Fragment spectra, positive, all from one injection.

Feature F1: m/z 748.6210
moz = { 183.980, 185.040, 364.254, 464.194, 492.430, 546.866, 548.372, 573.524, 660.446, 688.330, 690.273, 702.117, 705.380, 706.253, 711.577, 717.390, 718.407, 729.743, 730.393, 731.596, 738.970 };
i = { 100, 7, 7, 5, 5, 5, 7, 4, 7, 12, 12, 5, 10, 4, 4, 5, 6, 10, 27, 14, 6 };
Tentative composition C42H87NO7P+. Retention time: 83.3 min.

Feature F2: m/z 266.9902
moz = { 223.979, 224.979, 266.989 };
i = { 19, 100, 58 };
Likely inorganic or metal-containing ion. Retention time: 83.4 min.

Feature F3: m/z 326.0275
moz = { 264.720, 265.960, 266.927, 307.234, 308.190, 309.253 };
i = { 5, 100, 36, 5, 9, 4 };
Likely inorganic or metal-containing ion. This scan alone may not settle the call. Retention time: 83.4 min.

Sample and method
Source: Homo sapiens
MS platform: LTQ Orbitrap Velos
Study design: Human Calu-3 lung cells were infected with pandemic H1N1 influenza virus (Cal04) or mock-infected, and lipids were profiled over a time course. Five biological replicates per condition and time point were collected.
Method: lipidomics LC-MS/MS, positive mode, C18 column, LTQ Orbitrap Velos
Material: cultured lung cells, lipid extract
Strain: Calu-3
Extract: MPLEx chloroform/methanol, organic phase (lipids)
Time: 12 h
Treatment: pandemic H1N1 influenza virus (Cal04)
Data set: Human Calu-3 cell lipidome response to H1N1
